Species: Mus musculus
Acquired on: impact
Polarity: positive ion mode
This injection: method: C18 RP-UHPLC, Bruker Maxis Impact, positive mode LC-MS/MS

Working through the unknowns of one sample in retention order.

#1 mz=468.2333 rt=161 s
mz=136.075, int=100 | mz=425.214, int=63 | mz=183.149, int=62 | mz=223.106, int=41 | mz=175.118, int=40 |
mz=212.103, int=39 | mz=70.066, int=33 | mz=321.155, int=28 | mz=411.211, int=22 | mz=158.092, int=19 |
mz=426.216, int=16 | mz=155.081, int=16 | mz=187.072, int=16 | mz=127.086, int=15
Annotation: By mass alone: 155.081 C7H11N2O2+. Formula candidates: C22H34N3O8+ (score 0.12, explains 80%). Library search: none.

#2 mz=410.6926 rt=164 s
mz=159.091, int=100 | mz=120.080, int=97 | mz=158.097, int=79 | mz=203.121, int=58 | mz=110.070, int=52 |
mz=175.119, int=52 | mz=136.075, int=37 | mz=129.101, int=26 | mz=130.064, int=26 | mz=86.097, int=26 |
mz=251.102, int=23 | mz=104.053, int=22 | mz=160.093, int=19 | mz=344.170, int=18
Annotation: By mass alone: 159.091 C10H11N2+, 130.064 C9H8N+. No confident formula. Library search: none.

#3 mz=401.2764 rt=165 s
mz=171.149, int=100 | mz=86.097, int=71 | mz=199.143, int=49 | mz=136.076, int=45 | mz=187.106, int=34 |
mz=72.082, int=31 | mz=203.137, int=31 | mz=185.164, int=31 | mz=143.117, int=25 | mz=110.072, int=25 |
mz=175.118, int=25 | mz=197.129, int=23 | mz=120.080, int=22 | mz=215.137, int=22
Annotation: Ion formula probably C19H37N4O5+. The call may need more than this one scan. Estimated probability 0.55.
Fragment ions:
- m/z 215.137 C10H19N2O3+ (C9H18N2O2 lost)
- m/z 199.143 C10H19N2O2+
- m/z 187.106 C8H15N2O3+
- m/z 185.164 C10H21N2O+
- m/z 175.118 C6H15N4O2+
- m/z 171.149 C9H19N2O+
- m/z 143.117 C7H15N2O+
- m/z 136.076 C8H10NO+
- m/z 86.097 C5H12N+

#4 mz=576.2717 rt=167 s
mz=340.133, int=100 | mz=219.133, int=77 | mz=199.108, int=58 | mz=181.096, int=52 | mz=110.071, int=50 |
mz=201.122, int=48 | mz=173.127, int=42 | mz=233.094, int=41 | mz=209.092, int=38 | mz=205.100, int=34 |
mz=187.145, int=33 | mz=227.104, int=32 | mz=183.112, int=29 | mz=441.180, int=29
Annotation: No confident formula. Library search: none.

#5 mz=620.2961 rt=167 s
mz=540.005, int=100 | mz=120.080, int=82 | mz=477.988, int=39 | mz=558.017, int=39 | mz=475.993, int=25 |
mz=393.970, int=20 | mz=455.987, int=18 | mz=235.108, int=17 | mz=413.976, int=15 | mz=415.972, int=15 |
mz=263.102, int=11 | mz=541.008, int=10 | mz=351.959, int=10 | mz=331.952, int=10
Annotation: No confident formula. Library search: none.

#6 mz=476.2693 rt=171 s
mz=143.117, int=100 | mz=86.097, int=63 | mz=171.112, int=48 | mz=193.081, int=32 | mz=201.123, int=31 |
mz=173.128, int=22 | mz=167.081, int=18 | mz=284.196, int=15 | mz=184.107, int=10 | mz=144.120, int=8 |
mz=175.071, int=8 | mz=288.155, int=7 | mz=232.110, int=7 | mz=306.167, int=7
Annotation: By mass alone: 167.081 C8H11N2O2+, 86.097 C5H12N+. No confident formula. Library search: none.

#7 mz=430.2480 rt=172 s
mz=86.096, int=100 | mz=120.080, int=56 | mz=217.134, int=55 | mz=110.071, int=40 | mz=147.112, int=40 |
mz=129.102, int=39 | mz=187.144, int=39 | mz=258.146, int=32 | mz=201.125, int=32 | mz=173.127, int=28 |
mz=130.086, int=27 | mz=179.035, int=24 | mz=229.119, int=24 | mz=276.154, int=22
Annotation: By mass alone: 147.112 C6H15N2O2+, 130.086 C6H12NO2+, 129.102 C6H13N2O+, 110.071 C5H8N3+, 86.096 C5H12N+. No confident formula. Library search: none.

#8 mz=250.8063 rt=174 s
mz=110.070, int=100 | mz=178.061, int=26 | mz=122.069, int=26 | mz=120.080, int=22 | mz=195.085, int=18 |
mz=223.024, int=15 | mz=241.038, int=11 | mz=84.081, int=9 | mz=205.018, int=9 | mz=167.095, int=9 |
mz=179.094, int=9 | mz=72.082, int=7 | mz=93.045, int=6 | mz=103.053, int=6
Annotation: No confident formula. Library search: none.

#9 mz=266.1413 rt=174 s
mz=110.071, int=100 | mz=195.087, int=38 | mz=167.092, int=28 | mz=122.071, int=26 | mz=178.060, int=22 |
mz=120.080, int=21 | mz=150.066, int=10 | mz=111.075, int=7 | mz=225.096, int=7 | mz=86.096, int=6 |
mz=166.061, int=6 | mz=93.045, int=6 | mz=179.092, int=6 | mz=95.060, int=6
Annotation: By mass alone: 122.071 C6H8N3+, 110.071 C5H8N3+, 95.060 C5H7N2+, 93.045 C5H5N2+, 86.096 C5H12N+. No confident formula. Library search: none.

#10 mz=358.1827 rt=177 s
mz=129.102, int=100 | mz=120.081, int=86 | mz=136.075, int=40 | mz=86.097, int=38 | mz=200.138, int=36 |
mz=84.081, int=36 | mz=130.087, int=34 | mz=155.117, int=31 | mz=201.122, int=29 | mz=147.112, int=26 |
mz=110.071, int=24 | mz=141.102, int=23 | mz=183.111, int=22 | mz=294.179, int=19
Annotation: By mass alone: 147.112 C6H15N2O2+, 141.102 C7H13N2O+, 129.102 C6H13N2O+, 86.097 C5H12N+, 84.081 C5H10N+. No confident formula. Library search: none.

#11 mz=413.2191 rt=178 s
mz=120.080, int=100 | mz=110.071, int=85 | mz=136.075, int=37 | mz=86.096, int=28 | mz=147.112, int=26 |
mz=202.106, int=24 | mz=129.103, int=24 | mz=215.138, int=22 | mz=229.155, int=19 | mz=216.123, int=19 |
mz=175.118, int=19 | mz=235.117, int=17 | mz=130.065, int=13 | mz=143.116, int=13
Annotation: By mass alone: 147.112 C6H15N2O2+, 130.065 C9H8N+, 86.096 C5H12N+. No confident formula. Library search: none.

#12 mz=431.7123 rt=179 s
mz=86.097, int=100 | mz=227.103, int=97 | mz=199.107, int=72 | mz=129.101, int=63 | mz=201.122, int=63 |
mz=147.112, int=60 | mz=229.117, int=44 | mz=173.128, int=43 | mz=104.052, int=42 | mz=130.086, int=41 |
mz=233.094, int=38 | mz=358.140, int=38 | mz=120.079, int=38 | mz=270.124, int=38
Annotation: By mass alone: 147.112 C6H15N2O2+, 130.086 C6H12NO2+, 86.097 C5H12N+. No confident formula. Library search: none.

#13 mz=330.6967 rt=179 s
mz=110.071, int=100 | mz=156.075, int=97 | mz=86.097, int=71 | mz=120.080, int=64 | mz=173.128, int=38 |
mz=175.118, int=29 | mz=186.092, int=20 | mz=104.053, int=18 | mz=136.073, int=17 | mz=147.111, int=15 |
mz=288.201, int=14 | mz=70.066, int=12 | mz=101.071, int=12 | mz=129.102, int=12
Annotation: By mass alone: 129.102 C6H13N2O+, 110.071 C5H8N3+, 101.071 C4H9N2O+, 86.097 C5H12N+. No confident formula. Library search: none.

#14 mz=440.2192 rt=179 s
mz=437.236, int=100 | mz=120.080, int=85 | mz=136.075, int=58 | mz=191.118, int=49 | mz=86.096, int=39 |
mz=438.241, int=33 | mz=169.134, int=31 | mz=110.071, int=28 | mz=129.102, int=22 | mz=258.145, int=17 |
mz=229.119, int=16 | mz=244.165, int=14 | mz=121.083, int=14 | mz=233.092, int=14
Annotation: By mass alone: 136.075 C8H10NO+, 129.102 C6H13N2O+, 110.071 C5H8N3+, 86.096 C5H12N+. No confident formula. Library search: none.

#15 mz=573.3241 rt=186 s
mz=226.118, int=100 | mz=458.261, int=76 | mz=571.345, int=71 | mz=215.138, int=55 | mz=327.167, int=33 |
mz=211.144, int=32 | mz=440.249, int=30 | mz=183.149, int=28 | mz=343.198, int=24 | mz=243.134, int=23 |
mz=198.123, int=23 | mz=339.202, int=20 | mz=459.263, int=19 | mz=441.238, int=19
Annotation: Likely formula C25H44N6O9 ([M+H]+, ion C25H45N6O9+). This scan alone may not settle the call. Estimated probability 0.90.
Fragment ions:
- m/z 440.249 C20H34N5O6+ (C5H11NO3 lost)
- m/z 339.202 C16H27N4O4+
- m/z 226.118 C10H16N3O3+
- m/z 215.138 C10H19N2O3+
- m/z 211.144 C11H19N2O2+
- m/z 198.123 C9H16N3O2+
- m/z 183.149 C10H19N2O+
